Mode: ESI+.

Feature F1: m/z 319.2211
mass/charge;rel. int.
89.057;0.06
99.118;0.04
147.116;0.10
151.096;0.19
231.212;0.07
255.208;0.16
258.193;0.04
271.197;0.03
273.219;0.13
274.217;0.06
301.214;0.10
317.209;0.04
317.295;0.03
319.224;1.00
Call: Ion formula probably C20H29O3+. What was isolated is the M+2 isotope of that ion. RT = 5.8 min

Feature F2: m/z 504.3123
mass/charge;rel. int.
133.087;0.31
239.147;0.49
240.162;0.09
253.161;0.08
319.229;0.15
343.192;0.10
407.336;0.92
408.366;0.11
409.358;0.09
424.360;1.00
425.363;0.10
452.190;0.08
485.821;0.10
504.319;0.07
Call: Ranked ion formulas (unconfirmed): C26H50NO4S2+ 0.12. RT = 5.8 min

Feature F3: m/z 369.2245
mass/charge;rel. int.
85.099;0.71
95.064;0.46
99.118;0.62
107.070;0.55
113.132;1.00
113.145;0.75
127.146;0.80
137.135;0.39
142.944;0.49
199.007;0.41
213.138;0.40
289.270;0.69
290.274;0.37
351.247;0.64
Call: Precursor loses SO3 to 289.270. Low-mass fragments fit 127.146 C9H19+, 113.132 C8H17+, 99.118 C7H15+. RT = 5.9 min

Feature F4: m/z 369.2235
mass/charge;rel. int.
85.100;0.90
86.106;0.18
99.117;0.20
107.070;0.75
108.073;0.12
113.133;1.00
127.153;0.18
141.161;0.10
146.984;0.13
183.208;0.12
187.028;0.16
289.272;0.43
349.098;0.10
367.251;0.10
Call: Low-mass fragments fit 113.133 C8H17+, 99.117 C7H15+, 85.100 C6H13+. RT = 5.9 min

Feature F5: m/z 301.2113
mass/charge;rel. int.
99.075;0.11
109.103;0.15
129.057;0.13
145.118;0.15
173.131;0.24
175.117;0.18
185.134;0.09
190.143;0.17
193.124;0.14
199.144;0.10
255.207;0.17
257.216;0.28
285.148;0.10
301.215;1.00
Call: Ion formula probably C15H29N2O4+. The call may need more than this one scan. RT = 5.9 min

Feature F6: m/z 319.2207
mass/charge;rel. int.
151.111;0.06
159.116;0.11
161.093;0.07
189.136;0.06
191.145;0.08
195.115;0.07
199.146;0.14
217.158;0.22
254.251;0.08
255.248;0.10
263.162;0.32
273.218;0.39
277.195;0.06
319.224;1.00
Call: Ion formula probably C20H29O3+. What was isolated is the M+2 isotope of that ion. RT = 6.0 min

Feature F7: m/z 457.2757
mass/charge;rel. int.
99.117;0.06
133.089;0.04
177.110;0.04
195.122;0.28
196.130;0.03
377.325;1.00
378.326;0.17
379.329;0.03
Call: [M+H]+ of C21H44O8S; a weak lead is CCCCCCCCCCCCCOCCOCCOCCOCCOS(=O)(=O)O or something close to it. Likely class: Organic sulfuric acids and derivatives. RT = 6.1 min.
Peaks: 377.325: C21H45O5+ (SO3 lost) | 177.110: C8H17O4+ | 99.117: C7H15+
Chance of each structure for C21H44O8S [M+H]+: CCCCCCCCCCCCCOCCOCCOCCOCCOS(=O)(=O)O, p=0.62 | none of these, p=0.38

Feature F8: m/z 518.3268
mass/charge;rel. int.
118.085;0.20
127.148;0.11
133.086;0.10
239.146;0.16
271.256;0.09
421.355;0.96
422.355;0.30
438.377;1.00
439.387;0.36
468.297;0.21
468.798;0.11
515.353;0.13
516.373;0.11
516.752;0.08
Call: Low-mass fragments fit 127.148 C9H19+, 118.085 C5H12NO2+. RT = 6.2 min

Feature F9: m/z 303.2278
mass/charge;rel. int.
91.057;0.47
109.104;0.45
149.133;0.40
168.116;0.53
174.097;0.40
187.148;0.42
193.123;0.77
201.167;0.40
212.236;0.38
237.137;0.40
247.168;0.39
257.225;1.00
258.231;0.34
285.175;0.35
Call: Ion formula C20H31O2+; adduct and structure open. A better scan would help confirm this. RT = 6.3 min

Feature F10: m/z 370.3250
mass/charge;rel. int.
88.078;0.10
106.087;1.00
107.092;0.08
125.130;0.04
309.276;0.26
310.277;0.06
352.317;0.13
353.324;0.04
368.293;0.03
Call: Precursor loses H2O to 352.317. Low-mass fragments fit 106.087 C4H12NO2+. RT = 6.8 min

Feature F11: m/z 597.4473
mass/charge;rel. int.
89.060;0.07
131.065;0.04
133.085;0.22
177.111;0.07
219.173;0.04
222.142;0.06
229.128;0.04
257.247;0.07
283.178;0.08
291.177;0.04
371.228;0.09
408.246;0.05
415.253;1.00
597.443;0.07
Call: Ranked ion formulas (unconfirmed): C33H61N2O7+ 0.28. Low-mass fragments fit 89.060 C4H9O2+. RT = 6.9 min

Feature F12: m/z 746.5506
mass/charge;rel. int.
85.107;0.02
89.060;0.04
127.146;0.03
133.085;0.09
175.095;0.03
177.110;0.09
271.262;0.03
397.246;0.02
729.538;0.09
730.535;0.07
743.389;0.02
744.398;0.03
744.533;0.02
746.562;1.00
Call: Low-mass fragments fit 127.146 C9H19+, 89.060 C4H9O2+. Often a marker: 89.060 (polyethylene glycol unit); isomers are possible. RT = 6.9 min

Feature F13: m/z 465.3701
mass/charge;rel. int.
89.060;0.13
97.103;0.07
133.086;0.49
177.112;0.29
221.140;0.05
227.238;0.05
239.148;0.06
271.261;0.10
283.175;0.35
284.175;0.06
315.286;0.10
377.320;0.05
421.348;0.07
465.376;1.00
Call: Low-mass fragments fit 97.103 C7H13+, 89.060 C4H9O2+. Often a marker: 89.060 (polyethylene glycol unit); isomers are possible. RT = 7.0 min

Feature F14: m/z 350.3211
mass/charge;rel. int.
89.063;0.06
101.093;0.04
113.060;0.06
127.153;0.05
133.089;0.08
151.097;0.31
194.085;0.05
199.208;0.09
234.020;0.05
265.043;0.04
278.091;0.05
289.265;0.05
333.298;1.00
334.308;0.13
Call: Ion formula probably C19H44NO4+. RT = 7.1 min.
Peaks: 333.298: C19H41O4+ (NH3 lost) | 151.097: C6H15O4+ | 113.060: C6H9O2+
Chance of each structure for C19H40O4 [M+NH4]+: 2-[2-(2-tridecoxyethoxy)ethoxy]ethanol, CCCCCCCCCCCCCOCCOCCOCCO, p=0.17 | 2-[2-[2-(11-methyldodecoxy)ethoxy]ethoxy]ethanol, CC(C)CCCCCCCCCCOCCOCCOCCO, p=0.05 | none of these, p=0.78

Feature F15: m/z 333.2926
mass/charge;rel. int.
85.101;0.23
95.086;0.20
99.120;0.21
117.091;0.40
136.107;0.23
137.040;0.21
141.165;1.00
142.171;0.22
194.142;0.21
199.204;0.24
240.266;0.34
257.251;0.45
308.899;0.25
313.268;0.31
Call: Low-mass fragments fit 141.165 C10H21+, 85.101 C6H13+. RT = 7.1 min

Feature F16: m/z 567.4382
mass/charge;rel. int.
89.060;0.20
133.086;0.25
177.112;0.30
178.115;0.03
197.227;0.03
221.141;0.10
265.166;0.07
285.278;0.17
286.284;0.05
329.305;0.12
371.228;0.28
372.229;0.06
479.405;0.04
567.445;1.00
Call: Low-mass fragments fit 89.060 C4H9O2+. Often a marker: 89.060 (polyethylene glycol unit); isomers are possible. RT = 7.3 min

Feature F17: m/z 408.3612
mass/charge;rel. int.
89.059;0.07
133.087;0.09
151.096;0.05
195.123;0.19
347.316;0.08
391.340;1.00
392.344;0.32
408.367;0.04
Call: Ranked ion formulas (unconfirmed): C29H46N+ 0.55. Top candidate: [M+H]+ of C29H45N. RT = 7.4 min

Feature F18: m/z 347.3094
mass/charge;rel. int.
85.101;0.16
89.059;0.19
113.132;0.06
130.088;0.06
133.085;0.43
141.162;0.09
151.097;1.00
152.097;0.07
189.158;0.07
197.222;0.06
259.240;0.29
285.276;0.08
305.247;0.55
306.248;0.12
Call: Low-mass fragments fit 141.162 C10H21+, 130.088 C6H12NO2+, 113.132 C8H17+, 89.059 C4H9O2+, 85.101 C6H13+. Often a marker: 89.059 (polyethylene glycol unit); isomers are possible. RT = 7.4 min

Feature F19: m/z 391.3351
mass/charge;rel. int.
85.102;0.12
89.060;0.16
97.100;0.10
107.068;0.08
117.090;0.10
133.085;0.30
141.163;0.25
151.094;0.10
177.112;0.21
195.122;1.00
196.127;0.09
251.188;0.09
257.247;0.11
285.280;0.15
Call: Low-mass fragments fit 141.163 C10H21+, 97.100 C7H13+, 89.060 C4H9O2+, 85.102 C6H13+. Often a marker: 89.060 (polyethylene glycol unit); isomers are possible. RT = 7.4 min

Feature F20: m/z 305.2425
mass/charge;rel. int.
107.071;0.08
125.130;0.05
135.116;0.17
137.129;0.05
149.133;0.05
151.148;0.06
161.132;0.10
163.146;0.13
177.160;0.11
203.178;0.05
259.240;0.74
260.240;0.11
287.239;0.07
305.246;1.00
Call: Ranked ion formulas (unconfirmed): C15H33N2O4+ 0.25. RT = 7.5 min

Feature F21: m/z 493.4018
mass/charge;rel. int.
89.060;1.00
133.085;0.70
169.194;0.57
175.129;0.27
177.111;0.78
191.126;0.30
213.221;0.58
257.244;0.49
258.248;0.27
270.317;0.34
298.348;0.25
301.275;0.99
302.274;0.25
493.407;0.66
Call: Low-mass fragments fit 169.194 C12H25+, 89.060 C4H9O2+. Often a marker: 89.060 (polyethylene glycol unit); isomers are possible. RT = 7.5 min

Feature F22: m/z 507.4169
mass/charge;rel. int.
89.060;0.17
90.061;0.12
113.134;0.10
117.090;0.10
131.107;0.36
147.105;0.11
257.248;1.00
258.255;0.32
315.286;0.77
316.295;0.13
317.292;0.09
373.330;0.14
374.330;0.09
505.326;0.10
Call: Ranked ion formulas (unconfirmed): C30H55N2O4+ 0.12. Low-mass fragments fit 89.060 C4H9O2+. Often a marker: 89.060 (polyethylene glycol unit); isomers are possible. RT = 7.8 min

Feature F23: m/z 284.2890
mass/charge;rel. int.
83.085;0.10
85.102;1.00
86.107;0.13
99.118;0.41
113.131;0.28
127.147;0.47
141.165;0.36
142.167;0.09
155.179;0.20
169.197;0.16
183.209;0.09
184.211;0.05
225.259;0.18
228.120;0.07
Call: Low-mass fragments fit 83.085 C6H11+. RT = 8.0 min

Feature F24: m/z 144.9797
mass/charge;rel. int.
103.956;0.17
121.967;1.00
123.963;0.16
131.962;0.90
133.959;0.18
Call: Likely inorganic or metal-containing ion. A better scan would help confirm this. RT = 8.5 min

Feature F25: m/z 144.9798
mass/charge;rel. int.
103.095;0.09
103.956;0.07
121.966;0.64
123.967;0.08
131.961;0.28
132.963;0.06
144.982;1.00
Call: Likely inorganic or metal-containing ion. A better scan would help confirm this. RT = 8.5 min

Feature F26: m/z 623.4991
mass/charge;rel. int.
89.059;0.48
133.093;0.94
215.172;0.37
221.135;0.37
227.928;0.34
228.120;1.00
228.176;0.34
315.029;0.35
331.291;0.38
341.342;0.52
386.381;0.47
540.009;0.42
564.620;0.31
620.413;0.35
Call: Low-mass fragments fit 89.059 C4H9O2+. Often a marker: 89.059 (polyethylene glycol unit); isomers are possible. RT = 8.5 min

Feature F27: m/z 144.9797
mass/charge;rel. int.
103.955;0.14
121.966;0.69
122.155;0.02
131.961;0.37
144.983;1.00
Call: Likely inorganic or metal-containing ion. RT = 8.6 min

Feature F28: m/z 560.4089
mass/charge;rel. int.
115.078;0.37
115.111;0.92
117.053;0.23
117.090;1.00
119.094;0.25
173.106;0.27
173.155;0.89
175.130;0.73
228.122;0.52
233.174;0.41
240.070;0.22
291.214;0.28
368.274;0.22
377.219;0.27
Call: Low-mass fragments fit 173.155 C10H21O2+, 117.053 C5H9O3+. RT = 8.7 min

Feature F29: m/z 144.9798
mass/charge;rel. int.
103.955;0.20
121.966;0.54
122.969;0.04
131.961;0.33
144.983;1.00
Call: Likely inorganic or metal-containing ion. RT = 8.8 min

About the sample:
Organism or sample type: Homo sapiens
Acquired on: maXis
Preparation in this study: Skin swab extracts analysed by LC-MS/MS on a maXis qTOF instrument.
Run details: material: skin swab extract
Project: skin swabs
